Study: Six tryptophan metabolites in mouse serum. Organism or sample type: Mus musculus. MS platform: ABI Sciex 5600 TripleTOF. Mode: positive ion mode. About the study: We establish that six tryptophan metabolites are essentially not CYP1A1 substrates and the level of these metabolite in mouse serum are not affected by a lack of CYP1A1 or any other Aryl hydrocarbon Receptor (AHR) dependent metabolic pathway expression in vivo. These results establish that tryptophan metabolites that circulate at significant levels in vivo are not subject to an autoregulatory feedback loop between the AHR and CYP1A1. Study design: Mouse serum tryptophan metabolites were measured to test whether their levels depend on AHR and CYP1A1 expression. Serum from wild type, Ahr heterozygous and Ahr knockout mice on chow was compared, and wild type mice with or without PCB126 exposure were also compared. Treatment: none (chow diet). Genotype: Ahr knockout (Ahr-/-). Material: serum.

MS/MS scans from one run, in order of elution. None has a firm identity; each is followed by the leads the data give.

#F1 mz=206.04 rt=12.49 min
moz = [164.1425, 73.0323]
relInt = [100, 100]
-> Reads as inorganic or metal-containing ion. This scan alone may not settle the call. Estimated probability 0.78.

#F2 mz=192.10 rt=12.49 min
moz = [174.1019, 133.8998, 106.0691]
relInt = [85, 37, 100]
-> Reads as inorganic or metal-containing ion. This scan alone may not settle the call. Estimated probability 0.78.

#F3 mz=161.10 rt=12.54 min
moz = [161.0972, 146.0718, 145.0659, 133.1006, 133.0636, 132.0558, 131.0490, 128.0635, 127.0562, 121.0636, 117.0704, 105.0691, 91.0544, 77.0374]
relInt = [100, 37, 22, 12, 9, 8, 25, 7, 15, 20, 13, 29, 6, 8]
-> Reads as inorganic or metal-containing ion. This scan alone may not settle the call. Estimated probability 0.78.

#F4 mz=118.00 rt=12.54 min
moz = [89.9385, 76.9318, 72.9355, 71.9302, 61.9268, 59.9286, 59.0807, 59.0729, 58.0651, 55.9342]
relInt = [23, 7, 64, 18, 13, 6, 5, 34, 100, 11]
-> Reads as inorganic or metal-containing ion. Estimated probability 0.80.

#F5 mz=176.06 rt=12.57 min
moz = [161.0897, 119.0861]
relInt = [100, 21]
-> Reads as inorganic or metal-containing ion. This scan alone may not settle the call. Estimated probability 0.78.

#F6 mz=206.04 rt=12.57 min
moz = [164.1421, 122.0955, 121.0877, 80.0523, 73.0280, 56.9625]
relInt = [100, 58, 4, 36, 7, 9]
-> Reads as inorganic or metal-containing ion. This scan alone may not settle the call. Estimated probability 0.78.

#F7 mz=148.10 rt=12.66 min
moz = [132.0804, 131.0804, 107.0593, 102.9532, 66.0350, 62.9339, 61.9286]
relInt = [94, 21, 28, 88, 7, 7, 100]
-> Reads as inorganic or metal-containing ion. This scan alone may not settle the call. Estimated probability 0.78.

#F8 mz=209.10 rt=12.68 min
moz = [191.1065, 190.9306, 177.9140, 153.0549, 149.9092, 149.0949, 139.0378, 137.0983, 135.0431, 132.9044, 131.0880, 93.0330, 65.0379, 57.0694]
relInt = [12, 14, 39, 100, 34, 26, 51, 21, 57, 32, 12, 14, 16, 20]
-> Reads as inorganic or metal-containing ion. This scan alone may not settle the call. Estimated probability 0.78.

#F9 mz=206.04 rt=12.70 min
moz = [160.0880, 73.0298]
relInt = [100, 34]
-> Reads as inorganic or metal-containing ion. This scan alone may not settle the call. Estimated probability 0.78.

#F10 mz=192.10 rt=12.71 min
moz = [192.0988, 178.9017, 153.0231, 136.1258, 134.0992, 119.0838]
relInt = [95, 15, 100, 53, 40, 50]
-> Reads as inorganic or metal-containing ion. This scan alone may not settle the call. Estimated probability 0.78.

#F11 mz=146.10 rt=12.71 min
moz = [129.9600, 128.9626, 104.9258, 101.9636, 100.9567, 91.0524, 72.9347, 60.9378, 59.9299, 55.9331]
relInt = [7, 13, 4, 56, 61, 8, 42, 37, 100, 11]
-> Reads as inorganic or metal-containing ion. Estimated probability 0.80.

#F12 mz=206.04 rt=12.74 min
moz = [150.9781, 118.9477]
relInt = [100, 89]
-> Reads as inorganic or metal-containing ion. This scan alone may not settle the call. Estimated probability 0.78.

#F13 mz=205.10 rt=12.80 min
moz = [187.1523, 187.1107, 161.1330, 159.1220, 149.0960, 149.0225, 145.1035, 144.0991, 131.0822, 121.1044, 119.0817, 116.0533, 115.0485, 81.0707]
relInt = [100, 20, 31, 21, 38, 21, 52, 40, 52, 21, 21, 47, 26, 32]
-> By mass alone: 119.0817 C4H11N2O2+.

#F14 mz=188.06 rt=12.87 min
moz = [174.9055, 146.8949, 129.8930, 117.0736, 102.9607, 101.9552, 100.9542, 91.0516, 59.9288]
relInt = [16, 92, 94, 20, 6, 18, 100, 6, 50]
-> Reads as inorganic or metal-containing ion. Estimated probability 0.80.

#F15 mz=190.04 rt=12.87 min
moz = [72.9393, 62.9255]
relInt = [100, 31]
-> Reads as inorganic or metal-containing ion. This scan alone may not settle the call. Estimated probability 0.78.

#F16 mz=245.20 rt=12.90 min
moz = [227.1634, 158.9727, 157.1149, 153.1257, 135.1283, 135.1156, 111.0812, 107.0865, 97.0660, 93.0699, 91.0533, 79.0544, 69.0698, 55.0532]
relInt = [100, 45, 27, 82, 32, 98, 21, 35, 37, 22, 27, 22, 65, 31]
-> Reads as inorganic or metal-containing ion. This scan alone may not settle the call. Estimated probability 0.78.

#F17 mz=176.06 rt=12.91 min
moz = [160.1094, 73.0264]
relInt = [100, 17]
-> Reads as inorganic or metal-containing ion. This scan alone may not settle the call. Estimated probability 0.78.

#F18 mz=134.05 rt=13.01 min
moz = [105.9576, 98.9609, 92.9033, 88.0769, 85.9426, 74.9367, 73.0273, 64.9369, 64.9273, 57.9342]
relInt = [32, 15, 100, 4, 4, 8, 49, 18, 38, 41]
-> Reads as inorganic or metal-containing ion. Estimated probability 0.80.

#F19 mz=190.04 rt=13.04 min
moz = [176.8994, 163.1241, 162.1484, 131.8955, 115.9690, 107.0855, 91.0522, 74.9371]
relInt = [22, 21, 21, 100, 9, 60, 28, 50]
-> Reads as inorganic or metal-containing ion. This scan alone may not settle the call. Estimated probability 0.78.

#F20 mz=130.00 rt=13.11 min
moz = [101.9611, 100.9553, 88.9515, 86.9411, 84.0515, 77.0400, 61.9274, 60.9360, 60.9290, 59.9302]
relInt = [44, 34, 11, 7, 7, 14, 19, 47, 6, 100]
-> Reads as inorganic or metal-containing ion. Estimated probability 0.80.

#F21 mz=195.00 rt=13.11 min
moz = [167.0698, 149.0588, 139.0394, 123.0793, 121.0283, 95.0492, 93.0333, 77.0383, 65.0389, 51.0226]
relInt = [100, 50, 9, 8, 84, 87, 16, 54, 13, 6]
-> Not annotated.

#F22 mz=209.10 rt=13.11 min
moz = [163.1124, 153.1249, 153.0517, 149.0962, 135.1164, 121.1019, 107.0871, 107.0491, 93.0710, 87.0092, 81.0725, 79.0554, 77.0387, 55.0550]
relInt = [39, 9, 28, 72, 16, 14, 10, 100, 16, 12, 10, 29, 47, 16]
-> Reads as inorganic or metal-containing ion. This scan alone may not settle the call. Estimated probability 0.78.

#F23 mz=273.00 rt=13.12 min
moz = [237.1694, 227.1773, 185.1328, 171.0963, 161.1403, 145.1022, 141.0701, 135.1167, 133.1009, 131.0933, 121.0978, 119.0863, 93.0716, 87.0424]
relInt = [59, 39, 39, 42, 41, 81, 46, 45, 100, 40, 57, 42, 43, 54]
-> Reads as inorganic or metal-containing ion. This scan alone may not settle the call. Estimated probability 0.78.

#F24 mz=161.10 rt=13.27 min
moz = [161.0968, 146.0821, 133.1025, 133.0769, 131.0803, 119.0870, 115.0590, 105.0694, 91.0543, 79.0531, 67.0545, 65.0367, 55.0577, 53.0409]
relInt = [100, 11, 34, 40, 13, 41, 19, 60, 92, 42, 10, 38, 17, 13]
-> Unassigned.

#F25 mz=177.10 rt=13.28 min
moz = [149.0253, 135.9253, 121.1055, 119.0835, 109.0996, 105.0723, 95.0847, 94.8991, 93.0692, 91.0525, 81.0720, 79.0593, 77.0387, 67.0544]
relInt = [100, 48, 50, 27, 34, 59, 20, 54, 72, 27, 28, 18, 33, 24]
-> By mass alone: 67.0544 C5H7+.

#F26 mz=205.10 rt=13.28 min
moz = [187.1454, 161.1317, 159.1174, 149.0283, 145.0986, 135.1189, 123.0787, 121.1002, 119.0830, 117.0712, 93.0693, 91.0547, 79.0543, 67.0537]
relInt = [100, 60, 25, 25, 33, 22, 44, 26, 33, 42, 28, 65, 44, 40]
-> By mass alone: 79.0543 C6H7+.

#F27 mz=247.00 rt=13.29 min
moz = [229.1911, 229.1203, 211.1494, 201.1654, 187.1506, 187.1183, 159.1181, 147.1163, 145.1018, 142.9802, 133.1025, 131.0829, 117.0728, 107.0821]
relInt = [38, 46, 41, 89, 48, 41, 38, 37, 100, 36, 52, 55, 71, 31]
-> Reads as inorganic or metal-containing ion. This scan alone may not settle the call. Estimated probability 0.78.

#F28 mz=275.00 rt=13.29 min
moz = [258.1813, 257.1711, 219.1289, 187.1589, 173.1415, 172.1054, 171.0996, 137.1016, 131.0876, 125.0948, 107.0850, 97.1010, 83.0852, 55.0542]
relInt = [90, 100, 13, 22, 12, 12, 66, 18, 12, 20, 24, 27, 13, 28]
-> By mass alone: 55.0542 C4H7+.

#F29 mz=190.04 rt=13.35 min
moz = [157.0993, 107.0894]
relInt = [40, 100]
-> Reads as inorganic or metal-containing ion. This scan alone may not settle the call. Estimated probability 0.78.
